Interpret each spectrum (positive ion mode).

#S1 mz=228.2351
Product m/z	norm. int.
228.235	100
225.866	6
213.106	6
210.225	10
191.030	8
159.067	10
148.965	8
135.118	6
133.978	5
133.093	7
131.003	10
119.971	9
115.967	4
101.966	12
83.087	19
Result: Neutral losses: H2O to 210.225. Low-mass fragments fit 83.087 C6H11+. RT = 6.4 min

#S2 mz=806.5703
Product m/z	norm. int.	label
806.572	29
804.567	1
804.505	1
803.584	3
803.218	1
802.886	2
782.576	2
750.497	2
627.522	2
626.532	2
625.535	2
624.505	3
623.502	7
603.530	1
591.382	2
526.328	2
478.352	1
287.186	1
208.008	2
186.077	1
185.082	4
184.074	100
179.088	1
166.079	1
163.018	2
146.981	2
125.001	4	C2H6O4P+
112.007	1
Result: Ion C46H81NO8P+, likely [M+H]+ of C46H80NO8P; structure open. Class: Glycerophospholipids. Estimated probability 0.92. RT = 12.2 min

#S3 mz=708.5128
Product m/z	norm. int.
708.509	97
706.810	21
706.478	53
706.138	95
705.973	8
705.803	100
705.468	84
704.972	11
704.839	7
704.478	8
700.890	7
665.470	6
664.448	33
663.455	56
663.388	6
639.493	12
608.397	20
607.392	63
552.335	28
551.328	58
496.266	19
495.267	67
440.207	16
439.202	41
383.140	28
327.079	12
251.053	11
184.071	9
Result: Neutral losses: C2H7N to 663.455. RT = 12.9 min

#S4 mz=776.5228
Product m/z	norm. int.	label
776.520	38	precursor
774.592	12
774.519	8
773.582	7
773.533	8
772.530	11
718.446	9	C40H65NO8P+
717.449	15	C41H66O8P+
639.603	7
633.589	8
594.463	10
593.451	9
571.472	8	C37H63O4+
450.301	6
389.263	9
388.269	11
386.282	14
385.282	16
195.002	5
185.081	9
184.075	100
146.983	16	C4H4O4P+
143.088	7
125.001	6	C2H6O4P+
119.086	6	C9H11+
105.068	6
97.105	5
86.096	13	C5H12N+
Result: Ion C44H75NO8P+, likely [M+H]+ of C44H74NO8P; structure open. Class: Glycerophospholipids. Estimated probability 0.75. RT = 10.4 min

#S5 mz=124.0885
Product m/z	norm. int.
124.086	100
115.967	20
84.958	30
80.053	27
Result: Ion formula probably C6H10N3+. A better scan would help confirm this. RT = 7.1 min

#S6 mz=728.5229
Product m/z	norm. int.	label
728.523	27	precursor
726.505	21
667.423	3
544.450	2
543.440	4	C35H59O4+
521.458	3
339.292	2
186.083	1
185.078	4
184.075	100
146.984	4	C4H4O4P+
125.002	5
86.096	4
Result: Ion C40H75NO8P+, likely [M+H]+ of C40H74NO8P; structure open. Class: Glycerophospholipids. Estimated probability 0.89. RT = 10.3 min

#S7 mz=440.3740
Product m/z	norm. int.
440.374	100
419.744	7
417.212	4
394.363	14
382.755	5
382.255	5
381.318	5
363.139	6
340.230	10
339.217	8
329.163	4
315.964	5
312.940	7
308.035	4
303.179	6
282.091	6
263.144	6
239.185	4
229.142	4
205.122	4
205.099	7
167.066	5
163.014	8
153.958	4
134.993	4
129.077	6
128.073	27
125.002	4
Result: Ion formula probably C26H50NO4+. A better scan would help confirm this. RT = 6.8 min

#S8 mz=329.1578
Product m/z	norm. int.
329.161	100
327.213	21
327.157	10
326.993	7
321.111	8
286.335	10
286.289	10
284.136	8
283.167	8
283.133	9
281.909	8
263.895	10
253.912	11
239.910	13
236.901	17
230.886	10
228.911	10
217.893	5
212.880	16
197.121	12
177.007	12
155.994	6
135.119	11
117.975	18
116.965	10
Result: Neutral losses: CH3NO to 284.136. Low-mass fragments fit 135.119 C10H15+. RT = 11.9 min

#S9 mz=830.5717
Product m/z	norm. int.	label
830.572	100	precursor
828.553	16
828.447	14
817.253	11
772.571	12
772.500	13	C44H71NO8P+
771.481	30
754.419	11
651.553	10
649.523	21
648.510	10
647.498	51
516.010	12
478.419	10
478.332	17
459.082	9
400.991	9
387.980	12
352.282	9	C21H38NO3+
315.053	10
306.983	16
305.982	12
266.275	11
184.076	92	C12H10NO+
146.981	28
125.003	10
105.114	10
86.093	18
Result: Probably PC 40:8, C48H80NO8P, as [M+H]+. Estimated probability 0.75. RT = 7.6 min

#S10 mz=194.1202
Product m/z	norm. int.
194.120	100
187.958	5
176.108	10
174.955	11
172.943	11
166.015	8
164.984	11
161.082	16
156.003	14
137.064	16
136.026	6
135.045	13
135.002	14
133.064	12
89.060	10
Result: Ion formula probably C11H16NO2+. A better scan would help confirm this. RT = 4.0 min

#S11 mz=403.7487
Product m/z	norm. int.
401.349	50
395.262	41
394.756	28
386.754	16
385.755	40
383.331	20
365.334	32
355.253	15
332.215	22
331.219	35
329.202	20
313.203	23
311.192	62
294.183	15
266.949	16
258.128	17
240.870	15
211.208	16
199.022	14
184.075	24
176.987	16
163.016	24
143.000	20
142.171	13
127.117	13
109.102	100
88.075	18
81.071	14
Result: Low-mass fragments fit 88.075 C4H10NO+, 81.071 C6H9+. RT = 7.8 min

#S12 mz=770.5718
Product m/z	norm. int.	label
770.579	26
768.576	21
767.537	12
766.539	11
766.504	8
631.570	5	C41H75O4+
630.562	20
629.553	48	C41H73O4+
628.555	8
627.536	11	C41H71O4+
626.514	21
625.511	47
624.503	10
623.518	5	C38H72O4P+
585.482	5
577.516	6
359.029	5
355.072	7
342.309	8
341.307	16	C21H41O3+
310.318	4
299.068	5
195.001	5
185.081	5
184.075	100
159.121	6
123.118	6	C9H15+
83.087	4	C6H11+
Result: Ion formula probably C43H81NO8P+. Class: Glycerophospholipids. Estimated probability 0.88. RT = 10.9 min

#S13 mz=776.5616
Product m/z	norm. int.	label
776.564	47	precursor
774.528	22
733.562	6	C44H78O6P+
636.543	7
635.542	12	C43H71O3+
605.558	5	C39H73O4+
599.513	5
597.480	7
549.493	8	C35H65O4+
508.274	6
486.229	6
478.336	6	C24H49NO6P+
476.319	18	C24H47NO6P+
446.264	7	C22H41NO6P+
392.291	12	C20H43NO4P+
387.285	6
386.276	10
385.276	47
385.227	9
307.300	6	C21H39O+
204.088	6
185.079	6
184.075	100
184.043	8
146.982	12
131.084	7
119.086	11	C9H11+
95.088	5	C7H11+
Result: Ion formula probably C45H79NO7P+. Class: Glycerophospholipids. Estimated probability 0.82. RT = 8.1 min

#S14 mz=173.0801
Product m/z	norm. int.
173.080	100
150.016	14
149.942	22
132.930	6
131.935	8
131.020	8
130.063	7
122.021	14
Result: Ion formula probably C8H13O4+. This spectrum alone may not be enough to confirm it. RT = 3.6 min

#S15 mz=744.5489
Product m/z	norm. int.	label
744.543	14
742.517	5
741.523	5
740.517	5
733.570	7
732.566	19
728.505	5
710.223	3
695.462	6
683.514	3
605.546	14
604.529	10
603.537	31	C39H71O4+
572.474	3
571.487	3
549.486	5
516.157	3
478.318	4
476.311	3
339.293	3
265.260	3
264.271	4
247.244	7	C18H31+
184.074	100
146.979	3
125.002	5	C2H6O4P+
122.107	3
86.099	4
Result: Ion formula probably C41H79NO8P+. Class: Glycerophospholipids. Estimated probability 0.75. RT = 8.1 min

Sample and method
Organism or sample type: Mus musculus
Acquired on: maXis
Preparation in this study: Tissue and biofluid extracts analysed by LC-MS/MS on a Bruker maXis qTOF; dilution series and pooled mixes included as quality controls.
This injection: material: fetal brain; treatment: saline, Streptococcus
Title: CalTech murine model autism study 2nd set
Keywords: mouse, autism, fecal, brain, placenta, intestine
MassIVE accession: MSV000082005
